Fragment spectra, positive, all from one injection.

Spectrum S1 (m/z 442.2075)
[99.044 34] C5H7O2+
[117.055 86] C5H9O3+
[241.122 38] C16H17O2+
[255.138 35]
[269.118 46]
[283.133 38] C18H19O3+
[287.128 58]
[301.107 34]
[301.143 55] C18H21O4+
[311.128 34] C19H19O4+
[315.122 50] C18H19O5+
[315.159 36] C19H23O4+
[319.118 34]
[329.139 77] C19H21O5+
[333.134 41] C18H21O6+
[343.153 34]
[347.112 34] C18H19O7+
[347.150 76] C19H23O6+
[357.133 47] C20H21O6+
[361.165 55] C20H25O6+
[365.161 40] C19H25O7+
[375.145 83] C20H23O7+
[379.181 39]
[389.160 61] C21H25O7+
[393.117 39]
[393.159 67]
[407.173 100]
[425.188 47]
ID: Likely formula C21H28O9 ([M+NH4]+, ion C21H32NO9+). Elutes at 369 s.

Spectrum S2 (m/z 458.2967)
[83.049 15] C5H7O+
[87.044 10] C4H7O2+
[89.060 97] C4H9O2+
[101.060 11] C5H9O2+
[115.076 100] C6H11O2+
[117.055 9] C5H9O3+
[117.091 32] C6H13O2+
[127.075 52] C7H11O2+
[133.086 92] C6H13O3+
[175.133 11] C9H19O3+
[177.113 18] C8H17O4+
[285.112 15]
[303.123 10]
[317.139 11]
[327.123 10]
[331.118 12]
[345.134 17]
[349.129 11]
[363.145 18]
[373.128 12]
[377.162 12]
[391.138 18]
[405.151 15]
[409.152 20]
[409.241 26]
[423.166 20]
[441.312 11]
[447.348 16]
ID: Best ion formula, uncertain: C20H44NO10+. This scan alone may not settle the call. Elutes at 353 s.

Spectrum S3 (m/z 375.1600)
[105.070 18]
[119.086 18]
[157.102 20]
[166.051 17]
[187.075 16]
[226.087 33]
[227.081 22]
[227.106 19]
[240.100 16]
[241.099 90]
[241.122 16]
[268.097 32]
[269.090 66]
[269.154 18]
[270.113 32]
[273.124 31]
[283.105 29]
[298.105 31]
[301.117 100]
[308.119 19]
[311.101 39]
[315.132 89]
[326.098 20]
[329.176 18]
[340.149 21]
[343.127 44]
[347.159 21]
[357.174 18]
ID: Likely metal adduct ion. Elutes at 374 s.

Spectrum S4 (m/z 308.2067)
[83.049 4]
[101.060 16] C5H9O2+
[111.044 33] C6H7O2+
[129.055 24] C6H9O3+
[147.065 10] C6H11O4+
[183.102 5]
[201.112 100]
[273.170 46] C14H25O5+
ID: Composition C14H30NO6+; not identified further. Class: Fatty Acyls. Elutes at 358 s.

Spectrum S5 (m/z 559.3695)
[75.044 9] C3H7O2+
[79.054 5] C6H7+
[81.070 27] C6H9+
[83.049 100] C5H7O+
[85.028 5] C4H5O2+
[85.065 10] C5H9O+
[87.044 26] C4H7O2+
[93.070 5] C7H9+
[95.049 4] C6H7O+
[97.065 9] C6H9O+
[99.044 11] C5H7O2+
[101.060 15] C5H9O2+
[109.065 15] C7H9O+
[111.080 6] C7H11O+
[113.096 5] C7H13O+
[115.076 14] C6H11O2+
[117.054 8] C5H9O3+
[117.091 10] C6H13O2+
[127.075 64] C7H11O2+
[129.091 17] C7H13O2+
[133.086 5] C6H13O3+
[141.091 15] C8H13O2+
[157.086 5] C8H13O3+
[159.102 14] C8H15O3+
[217.144 4] C11H21O4+
[227.125 7]
[389.214 24]
[447.348 10]
ID: Best ion formula, uncertain: C26H55O12+. Another ion of the same compound would help confirm this. Elutes at 360 s.

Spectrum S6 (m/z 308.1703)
[87.044 79] C4H7O2+
[101.060 100] C5H9O2+
[105.055 5] C4H9O3+
[119.070 92] C5H11O3+
[155.070 42] C8H11O3+
[173.081 29] C8H13O4+
[187.097 11] C9H15O4+
[191.092 7] C8H15O5+
[205.107 29] C9H17O5+
[259.118 3]
ID: Tentatively COC(=O)CC(C)OC(=O)CC(C)OC(=O)CC(C)O (C13H22O7, [M+NH4]+). Elutes at 371 s.
Candidates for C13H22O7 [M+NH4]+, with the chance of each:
- COC(=O)CC(C)OC(=O)CC(C)OC(=O)CC(C)O, p=51%
- not listed, p=49%

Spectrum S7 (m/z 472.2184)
[87.044 32] C4H7O2+
[89.060 100] C4H9O2+
[117.055 23] C5H9O3+
[133.086 63] C6H13O3+
[257.117 24] C16H17O3+
[271.133 27]
[285.113 23]
[299.127 34]
[303.123 23]
[317.139 31]
[327.123 26] C19H19O5+
[331.117 23]
[331.154 26] C19H23O5+
[341.139 26] C20H21O5+
[345.134 38] C19H21O6+
[359.149 50] C20H23O6+
[363.146 25] C19H23O7+
[373.124 21]
[377.117 26]
[377.163 42]
[387.143 32] C21H23O7+
[391.133 25]
[391.181 25]
[405.158 50]
[419.171 35] C22H27O8+
[423.173 38]
[437.187 47]
[447.346 28]
ID: Likely formula C22H30O10 ([M+NH4]+, ion C22H34NO10+). Elutes at 371 s.

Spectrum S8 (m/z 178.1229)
[105.070 100] C8H9+
[122.096 53] C8H12N+
[178.123 10] C11H16NO+ precursor
ID: Likely formula C11H15NO ([M+H]+, ion C11H16NO+). Elutes at 356 s.
Candidates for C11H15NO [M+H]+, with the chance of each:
- N-Phenethylpropionamide, CCC(=O)NCCc1ccccc1, p=31%
- not listed, p=69%

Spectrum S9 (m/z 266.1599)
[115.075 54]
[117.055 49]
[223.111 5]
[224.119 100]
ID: Fragments with one fitting formula: 117.055 C5H9O3+, 115.075 C6H11O2+. Elutes at 374 s.

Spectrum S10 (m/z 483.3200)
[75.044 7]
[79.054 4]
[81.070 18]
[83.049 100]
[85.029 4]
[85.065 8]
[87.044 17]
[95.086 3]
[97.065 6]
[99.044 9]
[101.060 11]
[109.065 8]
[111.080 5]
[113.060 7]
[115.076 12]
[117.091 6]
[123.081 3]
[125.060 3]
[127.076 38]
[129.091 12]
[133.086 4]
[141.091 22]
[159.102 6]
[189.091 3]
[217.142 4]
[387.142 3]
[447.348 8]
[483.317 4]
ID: Formula candidates: C22H48N2O7P+, score 0.34. Fragments with one fitting formula: 159.102 C8H15O3+, 141.091 C8H13O2+, 129.091 C7H13O2+, 127.076 C7H11O2+, 117.091 C6H13O2+, 115.076 C6H11O2+, 113.060 C6H9O2+, 109.065 C7H9O+, 101.060 C5H9O2+, 99.044 C5H7O2+, 97.065 C6H9O+, 87.044 C4H7O2+, 85.065 C5H9O+, 83.049 C5H7O+, 81.070 C6H9+, 75.044 C3H7O2+. Elutes at 378 s.

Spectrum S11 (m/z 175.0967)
[83.049 16] C5H7O+
[97.065 12] C6H9O+
[111.044 100] C6H7O2+
[115.075 87] C6H11O2+
[129.055 25] C6H9O3+
[143.070 32] C7H11O3+
[161.081 14] C7H13O4+
ID: Likely Dimethyl adipate, COC(=O)CCCCC(=O)OC (C8H14O4, [M+H]+). Elutes at 352 s.
Candidates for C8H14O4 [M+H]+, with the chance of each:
- Dimethyl adipate, COC(=O)CCCCC(=O)OC, p=75%
- not listed, p=25%

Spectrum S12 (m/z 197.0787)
[81.070 3] C6H9+
[83.049 1] C5H7O+
[91.054 2] C7H7+
[93.070 2] C7H9+
[95.049 2] C6H7O+
[95.086 3] C7H11+
[99.044 3] C5H7O2+
[105.070 2] C8H9+
[107.086 3]
[109.065 4] C7H9O+
[109.101 3]
[119.086 4]
[123.044 2] C7H7O2+
[123.080 8] C8H11O+
[127.076 2] C7H11O2+
[133.101 3]
[135.117 3]
[137.060 11] C8H9O2+
[137.096 6]
[147.081 3]
[151.075 2]
[151.112 3]
[161.096 3]
[165.055 3]
[165.091 6]
[169.050 2]
[179.107 11]
[197.079 100] C8H14NaO4+ precursor
ID: Best ion formula, uncertain: C8H14NaO4+. This scan alone may not settle the call. Elutes at 351 s.

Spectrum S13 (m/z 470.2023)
[269.118 40]
[283.097 28]
[283.133 30]
[287.128 29] C17H19O4+
[297.112 41]
[301.144 33] C18H21O4+
[311.128 37] C19H19O4+
[315.123 47]
[325.107 30] C19H17O5+
[329.139 47] C19H21O5+
[343.118 40] C19H19O6+
[343.155 40] C20H23O5+
[347.150 35] C19H23O6+
[357.134 57] C20H21O6+
[357.171 37] C21H25O5+
[361.127 36] C19H21O7+
[375.144 84] C20H23O7+
[385.123 30]
[389.161 52] C21H25O7+
[393.154 37] C20H25O8+
[403.135 67]
[407.172 33] C21H27O8+
[417.146 41]
[417.203 38]
[421.149 76] C21H25O9+
[435.163 100]
[447.347 35]
[453.176 58] C22H29O10+
ID: Likely formula C22H28O10 ([M+NH4]+, ion C22H32NO10+). Elutes at 364 s.

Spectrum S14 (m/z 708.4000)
[75.044 11] C3H7O2+
[79.055 5] C6H7+
[81.070 25] C6H9+
[83.049 100] C5H7O+
[85.065 8] C5H9O+
[87.044 26] C4H7O2+
[89.060 5] C4H9O2+
[97.065 7] C6H9O+
[99.044 9] C5H7O2+
[101.060 15] C5H9O2+
[109.065 10] C7H9O+
[113.060 11] C6H9O2+
[115.076 16] C6H11O2+
[117.055 47] C5H9O3+
[117.091 24] C6H13O2+
[127.076 72] C7H11O2+
[129.091 18] C7H13O2+
[131.070 5] C6H11O3+
[133.086 11] C6H13O3+
[141.091 33] C8H13O2+
[159.102 10] C8H15O3+
[175.133 8] C9H19O3+
[215.128 6] C11H19O4+
[217.143 7] C11H21O4+
[275.185 6] C14H27O5+
[293.194 5]
[447.346 8] C28H47O4+
[691.448 15]
ID: Likely formula C30H58O17 ([M+NH4]+, ion C30H62NO17+). This scan alone may not settle the call. Elutes at 368 s.
Candidates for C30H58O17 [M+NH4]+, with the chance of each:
- COC(=O)COCCOCCOCCOCCOCCOCCOCCOCCOCCOCCOCCOCCOCC(=O)OC, p=30%
- O=C(O)CCOCCOCCOCCOCCOCCOCCOCCOCCOCCOCCOCCOCCOCCC(=O)O, p=21%
- not listed, p=49%

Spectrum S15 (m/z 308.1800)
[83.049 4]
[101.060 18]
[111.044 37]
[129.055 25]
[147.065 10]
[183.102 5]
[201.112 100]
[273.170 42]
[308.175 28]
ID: Fragments with one fitting formula: 129.055 C6H9O3+, 101.060 C5H9O2+. Elutes at 357 s.

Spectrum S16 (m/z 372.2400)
[85.029 39] C4H5O2+
[89.006 10]
[91.054 6] C7H7+
[99.044 8] C5H7O2+
[104.983 100] C2HO5+
[105.987 20]
[115.076 15] C6H11O2+
[116.079 8]
[117.091 26] C6H13O2+
[118.094 15]
[122.993 5] C2H3O6+
[133.101 36] C10H13+
[151.112 15] C10H15O+
[161.009 6] C5H5O6+
[161.096 12] C11H13O+
[179.020 6]
[179.107 12] C11H15O2+
[215.128 17] C11H19O4+
[229.143 5] C12H21O4+
[277.107 6]
[281.138 6]
[295.117 8]
[305.138 8]
[323.112 6]
[337.127 7]
[337.164 6]
[354.149 19]
[372.238 44] C19H34NO6+ precursor
ID: Best ion formula, uncertain: C19H34NO6+. This scan alone may not settle the call. Elutes at 377 s.

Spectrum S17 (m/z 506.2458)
[81.070 23] C6H9+
[83.049 100] C5H7O+
[85.029 4]
[85.065 8] C5H9O+
[87.044 25] C4H7O2+
[89.006 4] C3H5OS+
[99.044 10] C5H7O2+
[101.060 17] C5H9O2+
[104.983 65]
[109.065 8] C7H9O+
[115.076 7] C6H11O2+
[127.076 64] C7H11O2+
[129.091 18] C7H13O2+
[141.091 28] C8H13O2+
[159.102 17] C8H15O3+
[161.009 4]
[163.025 5] C6H11OS2+
[179.020 15]
[215.128 6] C11H19O4+
[217.144 8] C11H21O4+
[235.154 11]
[237.062 4]
[293.196 6] C14H29O6+
[311.206 12] C14H31O7+
[395.156 4]
[447.348 6]
[471.209 51] C20H39O8S2+
[489.220 30] C20H41O9S2+
ID: Best ion formula, uncertain: C20H44NO9S2+. Elutes at 355 s.

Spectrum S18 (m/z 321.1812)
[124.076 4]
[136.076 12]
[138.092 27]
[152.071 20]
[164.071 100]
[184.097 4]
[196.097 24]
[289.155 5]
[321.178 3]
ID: Formula candidates: C17H25N2O4+, score 0.66. If C17H25N2O4+: fragment formulas: 289.155 C16H21N2O3+, 196.097 C10H14NO3+, 184.097 C9H14NO3+, 164.071 C9H10NO2+, 152.071 C8H10NO2+, 138.092 C8H12NO+, 136.076 C8H10NO+. Elutes at 353 s.

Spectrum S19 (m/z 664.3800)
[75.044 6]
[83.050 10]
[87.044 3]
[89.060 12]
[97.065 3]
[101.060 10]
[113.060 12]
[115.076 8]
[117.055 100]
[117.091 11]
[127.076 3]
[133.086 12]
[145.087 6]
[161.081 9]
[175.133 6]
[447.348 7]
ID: Fragments with one fitting formula: 161.081 C7H13O4+, 145.087 C7H13O3+, 117.091 C6H13O2+, 117.055 C5H9O3+, 115.076 C6H11O2+, 113.060 C6H9O2+, 101.060 C5H9O2+, 89.060 C4H9O2+, 83.050 C5H7O+, 75.044 C3H7O2+. Elutes at 362 s.

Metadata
Source given for the study: environmental samples
Mass spectrometer: Q Exactive
Setting: coral reef, Moorea
Extract: solid-phase extraction (PPL)
Material: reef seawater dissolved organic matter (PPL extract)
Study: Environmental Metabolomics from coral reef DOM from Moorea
